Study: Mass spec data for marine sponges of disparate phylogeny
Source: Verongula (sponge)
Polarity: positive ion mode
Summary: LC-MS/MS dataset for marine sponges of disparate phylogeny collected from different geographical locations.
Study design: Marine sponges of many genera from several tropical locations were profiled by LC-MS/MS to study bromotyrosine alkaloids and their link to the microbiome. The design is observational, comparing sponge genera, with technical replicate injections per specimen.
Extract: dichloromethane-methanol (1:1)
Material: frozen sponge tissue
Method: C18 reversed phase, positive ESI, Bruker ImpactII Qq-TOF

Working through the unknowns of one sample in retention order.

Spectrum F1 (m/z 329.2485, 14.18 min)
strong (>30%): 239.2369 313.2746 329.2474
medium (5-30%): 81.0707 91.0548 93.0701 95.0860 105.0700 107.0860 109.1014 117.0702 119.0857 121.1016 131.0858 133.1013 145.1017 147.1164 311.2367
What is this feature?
The ion is C22H33O2+.
Peak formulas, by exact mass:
m/z 81.0707 C6H9+
m/z 91.0548 C7H7+
m/z 93.0701 C7H9+
m/z 95.0860 C7H11+
m/z 105.0700 C8H9+
m/z 107.0860 C8H11+
m/z 109.1014 C8H13+
m/z 117.0702 C9H9+
m/z 119.0857 C9H11+
m/z 121.1016 C9H13+
m/z 131.0858 C10H11+
m/z 133.1013 C10H13+
m/z 145.1017 C11H13+
m/z 147.1164 C11H15+
m/z 311.2367 C22H31O+
m/z 329.2474 precursor

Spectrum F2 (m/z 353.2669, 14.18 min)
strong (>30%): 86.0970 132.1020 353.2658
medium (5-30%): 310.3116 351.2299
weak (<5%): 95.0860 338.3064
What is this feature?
Fragments with one fitting formula: 86.0970 C5H12N+. Commonly read as 86.0970 (leucine or isoleucine immonium), though other structures fit. No formula scored well. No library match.

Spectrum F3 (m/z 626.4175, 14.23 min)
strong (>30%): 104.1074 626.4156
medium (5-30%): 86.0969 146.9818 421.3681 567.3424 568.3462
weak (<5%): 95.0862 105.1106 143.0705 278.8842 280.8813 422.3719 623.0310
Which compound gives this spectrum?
Probably LPC 24:2, C32H62NO7P, as [M+Na]+.
Peak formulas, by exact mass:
m/z 86.0969 C5H12N+
m/z 104.1074 C5H14NO+
m/z 143.0705 C7H11O3+
m/z 146.9818 C2H5NaO4P+
m/z 567.3424 C29H53NaO7P+
m/z 626.4156 precursor

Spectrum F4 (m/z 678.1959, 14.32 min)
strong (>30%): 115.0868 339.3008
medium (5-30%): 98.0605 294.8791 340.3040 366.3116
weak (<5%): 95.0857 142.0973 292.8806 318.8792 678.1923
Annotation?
Fragments with one fitting formula: 115.0868 C5H11N2O+, 98.0605 C5H8NO+. No formula scored well. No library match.

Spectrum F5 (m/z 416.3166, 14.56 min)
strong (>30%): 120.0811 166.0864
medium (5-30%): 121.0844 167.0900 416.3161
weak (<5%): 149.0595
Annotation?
Probably FA 17:1 amide of phenylalanine, C26H41NO3, as [M+H]+.
Peak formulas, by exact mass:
m/z 120.0811 C8H10N+
m/z 166.0864 C9H12NO2+
m/z 416.3161 precursor

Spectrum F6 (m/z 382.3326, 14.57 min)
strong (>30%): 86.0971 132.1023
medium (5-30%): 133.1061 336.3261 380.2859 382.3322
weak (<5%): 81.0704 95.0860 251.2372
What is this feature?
C23H44NO3+; most likely C23H43NO3 as [M+H]+. No structure assigned. Likely class: Carboxylic acids and derivatives.
Peak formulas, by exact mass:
m/z 86.0971 C5H12N+
m/z 95.0860 C7H11+
m/z 132.1023 C6H14NO2+
m/z 336.3261 C22H42NO+
m/z 382.3322 precursor

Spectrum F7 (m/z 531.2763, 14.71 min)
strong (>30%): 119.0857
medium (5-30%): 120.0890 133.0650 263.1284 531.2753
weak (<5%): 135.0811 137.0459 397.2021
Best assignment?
Best ion formula, uncertain: C33H39O6+. Another ion of the same compound would help confirm this.
Peak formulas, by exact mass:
m/z 119.0857 C9H11+
m/z 133.0650 C9H9O+
m/z 263.1284 C15H19O4+
m/z 531.2753 precursor

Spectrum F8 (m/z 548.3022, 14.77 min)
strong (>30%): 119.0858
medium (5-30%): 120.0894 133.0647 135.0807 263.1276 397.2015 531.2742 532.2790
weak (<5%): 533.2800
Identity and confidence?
C33H42NO6+; most likely C33H38O6 as [M+NH4]+. No structure assigned. A better scan would help confirm this.
Peak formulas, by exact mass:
m/z 119.0858 C9H11+
m/z 133.0647 C9H9O+
m/z 135.0807 C9H11O+
m/z 263.1276 C15H19O4+
m/z 397.2015 C24H29O5+
m/z 531.2742 C33H39O6+

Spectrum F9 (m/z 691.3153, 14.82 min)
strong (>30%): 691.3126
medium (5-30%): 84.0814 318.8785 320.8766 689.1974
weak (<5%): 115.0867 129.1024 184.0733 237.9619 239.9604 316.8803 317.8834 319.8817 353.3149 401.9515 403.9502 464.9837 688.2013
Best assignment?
Fragments with one fitting formula: 115.0867 C5H11N2O+, 84.0814 C5H10N+. Commonly read as 84.0814 (lysine or pipecolate immonium), though other structures fit. No formula scored well. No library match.

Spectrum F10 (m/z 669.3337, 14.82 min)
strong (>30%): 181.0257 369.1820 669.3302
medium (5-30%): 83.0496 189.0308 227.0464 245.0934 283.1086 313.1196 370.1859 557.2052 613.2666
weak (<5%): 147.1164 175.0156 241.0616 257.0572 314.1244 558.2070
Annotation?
Best ion formula, uncertain: C34H55O9P2+.
Peak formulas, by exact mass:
m/z 83.0496 C5H7O+
m/z 147.1164 C11H15+
m/z 175.0156 C6H8O4P+
m/z 181.0257 C5H10O5P+
m/z 189.0308 C7H10O4P+
m/z 227.0464 C10H12O4P+
m/z 245.0934 C11H18O4P+
m/z 257.0572 C11H14O5P+
m/z 283.1086 C14H20O4P+
m/z 313.1196 C15H22O5P+
m/z 369.1820 C19H30O5P+
m/z 557.2052 C26H39O9P2+
m/z 669.3302 precursor

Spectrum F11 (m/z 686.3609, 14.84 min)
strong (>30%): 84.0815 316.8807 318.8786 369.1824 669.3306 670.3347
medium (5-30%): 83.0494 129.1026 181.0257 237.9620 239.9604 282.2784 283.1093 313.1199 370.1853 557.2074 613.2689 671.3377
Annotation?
Best ion formula, uncertain: C34H58NO9P2+. A better scan would help confirm this.
Peak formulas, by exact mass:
m/z 83.0494 C5H7O+
m/z 181.0257 C5H10O5P+
m/z 282.2784 C18H36NO+
m/z 283.1093 C14H20O4P+
m/z 313.1199 C15H22O5P+
m/z 369.1824 C19H30O5P+
m/z 557.2074 C26H39O9P2+
m/z 613.2689 C30H47O9P2+
m/z 669.3306 C34H55O9P2+

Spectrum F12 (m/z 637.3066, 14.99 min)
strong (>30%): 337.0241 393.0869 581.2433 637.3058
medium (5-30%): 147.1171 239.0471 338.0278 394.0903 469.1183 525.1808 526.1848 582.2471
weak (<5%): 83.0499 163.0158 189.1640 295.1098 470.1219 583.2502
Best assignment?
Best ion formula, uncertain: C33H51O8P2+.
Peak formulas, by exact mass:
m/z 83.0499 C5H7O+
m/z 147.1171 C11H15+
m/z 163.0158 C5H8O4P+
m/z 189.1640 C14H21+
m/z 239.0471 C11H12O4P+
m/z 295.1098 C15H20O4P+
m/z 337.0241 C11H15O8P2+
m/z 393.0869 C15H23O8P2+
m/z 469.1183 C21H27O8P2+
m/z 525.1808 C25H35O8P2+
m/z 581.2433 C29H43O8P2+
m/z 637.3058 precursor

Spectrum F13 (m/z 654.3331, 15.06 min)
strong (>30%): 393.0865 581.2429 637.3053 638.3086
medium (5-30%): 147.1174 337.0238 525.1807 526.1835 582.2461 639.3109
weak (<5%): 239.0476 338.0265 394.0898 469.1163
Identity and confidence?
Best ion formula, uncertain: C33H54NO8P2+. The call may need more than this one scan.
Peak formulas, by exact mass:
m/z 147.1174 C11H15+
m/z 239.0476 C11H12O4P+
m/z 337.0238 C11H15O8P2+
m/z 393.0865 C15H23O8P2+
m/z 525.1807 C25H35O8P2+
m/z 581.2429 C29H43O8P2+
m/z 637.3053 C33H51O8P2+
Ranked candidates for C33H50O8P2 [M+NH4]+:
CC(C)(C)c1ccc(OP2(=O)OCC3(CO2)COP(=O)(Oc2ccc(C(C)(C)C)cc2C(C)(C)C)OC3)c(C(C)(C)C)c1: 0.34
other: 0.66

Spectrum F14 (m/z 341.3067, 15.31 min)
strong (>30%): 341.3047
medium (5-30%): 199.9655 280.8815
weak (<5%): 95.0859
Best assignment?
The ion is C21H41O3+. A better scan would help confirm this.

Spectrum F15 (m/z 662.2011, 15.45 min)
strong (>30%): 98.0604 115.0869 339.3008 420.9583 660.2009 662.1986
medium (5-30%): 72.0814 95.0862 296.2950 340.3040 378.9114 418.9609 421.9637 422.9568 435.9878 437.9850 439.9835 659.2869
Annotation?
Fragments with one fitting formula: 115.0869 C5H11N2O+, 98.0604 C5H8NO+, 95.0862 C7H11+, 72.0814 C4H10N+. No formula scored well. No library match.

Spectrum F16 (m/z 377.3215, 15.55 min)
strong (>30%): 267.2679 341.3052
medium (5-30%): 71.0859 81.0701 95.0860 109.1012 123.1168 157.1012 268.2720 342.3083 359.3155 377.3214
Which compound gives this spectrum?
The ion is C28H41+. A better scan would help confirm this.

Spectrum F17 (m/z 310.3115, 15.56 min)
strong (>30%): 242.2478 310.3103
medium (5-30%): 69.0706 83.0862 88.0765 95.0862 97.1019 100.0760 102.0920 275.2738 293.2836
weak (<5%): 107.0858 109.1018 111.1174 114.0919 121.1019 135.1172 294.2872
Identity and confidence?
A weak lead: FA 20:1 amide, C20H39NO, [M+H]+.
Peak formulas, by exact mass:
m/z 69.0706 C5H9+
m/z 83.0862 C6H11+
m/z 88.0765 C4H10NO+
m/z 95.0862 C7H11+
m/z 97.1019 C7H13+
m/z 100.0760 C5H10NO+
m/z 102.0920 C5H12NO+
m/z 107.0858 C8H11+
m/z 109.1018 C8H13+
m/z 111.1174 C8H15+
m/z 114.0919 C6H12NO+
m/z 121.1019 C9H13+
m/z 135.1172 C10H15+
m/z 242.2478 C15H32NO+
m/z 275.2738 C20H35+
m/z 293.2836 C20H37O+
m/z 310.3103 precursor

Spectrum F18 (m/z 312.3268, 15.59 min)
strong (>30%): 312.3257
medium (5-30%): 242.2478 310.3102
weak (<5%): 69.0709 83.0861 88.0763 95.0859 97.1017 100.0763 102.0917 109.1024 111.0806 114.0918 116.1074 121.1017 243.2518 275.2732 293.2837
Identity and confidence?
C20H42NO+; most likely C20H41NO as [M+H]+. No structure assigned. Likely class: Fatty Acyls.
Peak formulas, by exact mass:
m/z 69.0709 C5H9+
m/z 83.0861 C6H11+
m/z 88.0763 C4H10NO+
m/z 95.0859 C7H11+
m/z 97.1017 C7H13+
m/z 100.0763 C5H10NO+
m/z 102.0917 C5H12NO+
m/z 109.1024 C8H13+
m/z 111.0806 C7H11O+
m/z 114.0918 C6H12NO+
m/z 116.1074 C6H14NO+
m/z 121.1017 C9H13+
m/z 242.2478 C15H32NO+
m/z 312.3257 precursor
Ranked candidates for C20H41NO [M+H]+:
amylamine-C15:0, CCCCCCCCCCCCCCC(=O)NCCCCC: 0.15
CCCCCCCCCCCCCCC(=O)NCC(C)CC (in silico): 0.05
other: 0.80

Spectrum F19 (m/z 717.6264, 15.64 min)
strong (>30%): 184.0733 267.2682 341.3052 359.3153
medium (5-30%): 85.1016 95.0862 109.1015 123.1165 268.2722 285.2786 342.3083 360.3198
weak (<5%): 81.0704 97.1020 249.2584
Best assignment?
The ion at 359.3153 would be the monomer if this is a proton-bound dimer. Tentative formulas, best first: C42H85O8+ 0.88. The first would be C42H84O8 as [M+H]+. If C42H85O8+: main product ions: 359.3153 C21H43O4+, 341.3052 C21H41O3+, 285.2786 C18H37O2+, 267.2682 C18H35O+, 123.1165 C9H15+, 109.1015 C8H13+, 97.1020 C7H13+, 95.0862 C7H11+, 85.1016 C6H13+, 81.0704 C6H9+. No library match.

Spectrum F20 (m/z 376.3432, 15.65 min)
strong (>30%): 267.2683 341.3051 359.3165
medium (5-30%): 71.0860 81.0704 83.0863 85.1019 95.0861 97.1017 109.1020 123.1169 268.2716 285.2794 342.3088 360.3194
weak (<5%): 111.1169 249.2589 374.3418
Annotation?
C21H46NO4+; most likely C21H42O4 as [M+NH4]+. No structure assigned. Likely class: Glycerolipids.
Peak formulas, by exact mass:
m/z 71.0860 C5H11+
m/z 81.0704 C6H9+
m/z 83.0863 C6H11+
m/z 85.1019 C6H13+
m/z 95.0861 C7H11+
m/z 97.1017 C7H13+
m/z 109.1020 C8H13+
m/z 123.1169 C9H15+
m/z 267.2683 C18H35O+
m/z 285.2794 C18H37O2+
m/z 341.3051 C21H41O3+
m/z 359.3165 C21H43O4+

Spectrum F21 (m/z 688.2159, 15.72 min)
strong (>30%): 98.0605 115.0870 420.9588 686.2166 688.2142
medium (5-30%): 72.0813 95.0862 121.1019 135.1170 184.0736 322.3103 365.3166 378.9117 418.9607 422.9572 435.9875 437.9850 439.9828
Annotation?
Fragments with one fitting formula: 135.1170 C10H15+, 121.1019 C9H13+, 115.0870 C5H11N2O+, 98.0605 C5H8NO+, 95.0862 C7H11+, 72.0813 C4H10N+. No formula scored well. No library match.

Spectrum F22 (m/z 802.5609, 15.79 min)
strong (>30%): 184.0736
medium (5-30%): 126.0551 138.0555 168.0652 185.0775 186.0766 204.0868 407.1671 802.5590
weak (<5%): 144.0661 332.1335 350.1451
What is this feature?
Best ion formula, uncertain: C43H81NO10P+.
Peak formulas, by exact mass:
m/z 126.0551 C6H8NO2+
m/z 138.0555 C7H8NO2+
m/z 144.0661 C6H10NO3+
m/z 168.0652 C8H10NO3+
m/z 184.0736 C5H15NO4P+
m/z 204.0868 C8H14NO5+
m/z 802.5590 precursor

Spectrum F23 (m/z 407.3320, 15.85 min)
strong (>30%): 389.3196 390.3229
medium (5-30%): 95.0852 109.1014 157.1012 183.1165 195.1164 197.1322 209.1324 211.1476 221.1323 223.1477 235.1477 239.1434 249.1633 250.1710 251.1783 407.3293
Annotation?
Best ion formula, uncertain: C29H43O+. Likely class: Steroids and steroid derivatives.
Peak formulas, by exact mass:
m/z 95.0852 C7H11+
m/z 109.1014 C8H13+
m/z 157.1012 C12H13+
m/z 183.1165 C14H15+
m/z 195.1164 C15H15+
m/z 197.1322 C15H17+
m/z 209.1324 C16H17+
m/z 211.1476 C16H19+
m/z 221.1323 C17H17+
m/z 223.1477 C17H19+
m/z 235.1477 C18H19+
m/z 239.1434 C17H19O+
m/z 249.1633 C19H21+
m/z 389.3196 C29H41+
m/z 407.3293 precursor

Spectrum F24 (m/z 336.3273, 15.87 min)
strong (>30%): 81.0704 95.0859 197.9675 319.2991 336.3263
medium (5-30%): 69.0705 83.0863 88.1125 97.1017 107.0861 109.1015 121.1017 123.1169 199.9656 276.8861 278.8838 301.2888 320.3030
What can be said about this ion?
A weak lead: FA 22:2 amide, C22H41NO, [M+H]+.
Peak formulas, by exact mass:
m/z 69.0705 C5H9+
m/z 81.0704 C6H9+
m/z 83.0863 C6H11+
m/z 88.1125 C5H14N+
m/z 95.0859 C7H11+
m/z 97.1017 C7H13+
m/z 107.0861 C8H11+
m/z 109.1015 C8H13+
m/z 121.1017 C9H13+
m/z 123.1169 C9H15+
m/z 301.2888 C22H37+
m/z 319.2991 C22H39O+
m/z 336.3263 precursor

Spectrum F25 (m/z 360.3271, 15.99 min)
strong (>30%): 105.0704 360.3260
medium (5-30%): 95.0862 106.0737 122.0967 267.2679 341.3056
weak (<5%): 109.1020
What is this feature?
[M+H]+ of C24H41NO; probably C16 0 N-Acyl 2-phenylethylamine, CCCCCCCCCCCCCCCC(=O)NCCc1ccccc1 or a near isomer. Likely class: Fatty Acyls.
Peak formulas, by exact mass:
m/z 95.0862 C7H11+
m/z 105.0704 C8H9+
m/z 109.1020 C8H13+
m/z 122.0967 C8H12N+
m/z 267.2679 C18H35O+
m/z 360.3260 precursor
Ranked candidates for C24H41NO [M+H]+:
C16 0 N-Acyl 2-phenylethylamine, CCCCCCCCCCCCCCCC(=O)NCCc1ccccc1: 0.77
other: 0.23
